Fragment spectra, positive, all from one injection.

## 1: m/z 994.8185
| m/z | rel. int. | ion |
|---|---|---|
| 310.3105 | 100 | C20H40NO+ |
| 656.5375 | 26 | C38H75NO5P+ |
| 402.2768 | 22 |  |
| 95.0857 | 18 | C7H11+ |
| 305.2838 | 14 | C21H37O+ |
| 154.0264 | 13 | C3H9NO4P+ |
| 558.5608 | 13 | C38H72NO+ |
| 109.1013 | 12 | C8H13+ |
| 339.2895 | 12 | C21H39O3+ |
| 587.5389 | 11 | C39H71O3+ |
ID: C59H113NO8P+; most likely C59H112NO8P as [M+H]+. No structure assigned. (p = 0.77). Retention time: 67.6 min.
Chance of each structure for C59H112NO8P [M+H]+: CCCCCCC=CCCCCCCCCCC(=O)OC(COC=CCCCCCCC=CCCCCCCCC)COP(=O)(O)OCCNC(=O)CCCCCCCCCCCCCCCCC: 30%; none of these: 70%

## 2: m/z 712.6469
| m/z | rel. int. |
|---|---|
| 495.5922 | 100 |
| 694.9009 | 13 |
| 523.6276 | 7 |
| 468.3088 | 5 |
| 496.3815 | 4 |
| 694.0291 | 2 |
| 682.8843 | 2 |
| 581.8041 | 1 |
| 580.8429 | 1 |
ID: Composition C43H86NO6+; not identified further. This scan alone may not settle the call. Retention time: 67.6 min.

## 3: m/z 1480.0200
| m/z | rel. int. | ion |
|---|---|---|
| 274.9690 | 100 | C3H10NaO9P2+ |
| 603.5338 | 74 |  |
| 256.9585 | 13 | C3H8NaO8P2+ |
| 265.2523 | 10 | C18H33O+ |
| 95.0855 | 6 | C7H11+ |
| 604.5363 | 4 |  |
| 602.5186 | 4 |  |
| 877.4934 | 4 |  |
| 176.9921 | 4 |  |
| 109.1012 | 4 |  |
ID: C81H150NaO17P2+; most likely C81H150O17P2 as [M+Na]+. No structure assigned. Class: Glycerophospholipids. (p = 0.74). Retention time: 67.6 min.

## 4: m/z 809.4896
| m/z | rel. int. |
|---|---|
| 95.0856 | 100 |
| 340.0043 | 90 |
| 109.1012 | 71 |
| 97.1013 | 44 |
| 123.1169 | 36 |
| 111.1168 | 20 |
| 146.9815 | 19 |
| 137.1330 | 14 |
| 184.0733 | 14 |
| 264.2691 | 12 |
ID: Small ions: 137.1330 C10H17+, 123.1169 C9H15+, 111.1168 C8H15+, 109.1012 C8H13+, 97.1013 C7H13+, 95.0856 C7H11+. No confident formula. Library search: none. Retention time: 67.6 min.

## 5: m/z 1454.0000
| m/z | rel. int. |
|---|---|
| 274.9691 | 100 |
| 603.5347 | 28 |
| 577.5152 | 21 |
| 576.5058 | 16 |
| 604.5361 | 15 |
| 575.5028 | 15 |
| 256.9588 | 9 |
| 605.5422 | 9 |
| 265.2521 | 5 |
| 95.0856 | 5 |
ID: Best ion formula, uncertain: C79H146NaO17P2+. The selected precursor is its M+2 isotope peak. (p = 0.76). Retention time: 67.7 min.

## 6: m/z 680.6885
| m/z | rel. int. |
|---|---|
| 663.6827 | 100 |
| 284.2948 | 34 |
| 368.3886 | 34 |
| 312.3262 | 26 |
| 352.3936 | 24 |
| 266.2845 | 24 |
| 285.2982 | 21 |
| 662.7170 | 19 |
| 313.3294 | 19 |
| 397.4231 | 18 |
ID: Composition C44H90NO3+; not identified further. Retention time: 67.9 min.

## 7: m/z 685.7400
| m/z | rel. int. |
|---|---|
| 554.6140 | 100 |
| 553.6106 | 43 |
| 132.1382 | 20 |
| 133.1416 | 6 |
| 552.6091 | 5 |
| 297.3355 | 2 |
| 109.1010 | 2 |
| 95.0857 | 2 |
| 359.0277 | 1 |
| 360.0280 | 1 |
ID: Reads as inorganic or metal-containing ion. This scan alone may not settle the call. (p = 0.77). Retention time: 67.9 min.

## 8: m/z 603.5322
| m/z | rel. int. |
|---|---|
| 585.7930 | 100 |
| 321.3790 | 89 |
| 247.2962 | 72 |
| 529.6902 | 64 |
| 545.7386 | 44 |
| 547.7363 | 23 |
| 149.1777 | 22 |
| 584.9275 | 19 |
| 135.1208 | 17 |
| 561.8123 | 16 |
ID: Best ion formula, uncertain: C39H71O4+. Retention time: 68.0 min.

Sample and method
Organism: Homo sapiens
Mass spectrometer: LTQ Orbitrap Velos
Study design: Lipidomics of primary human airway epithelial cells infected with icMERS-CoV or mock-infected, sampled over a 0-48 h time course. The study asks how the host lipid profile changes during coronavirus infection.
Sample metadata: material: primary human airway epithelial cells; method: lipidomics LC-MS/MS positive mode, HSS T3 column, LTQ Orbitrap Velos; treatment: mock infection; time: 0 h
Title: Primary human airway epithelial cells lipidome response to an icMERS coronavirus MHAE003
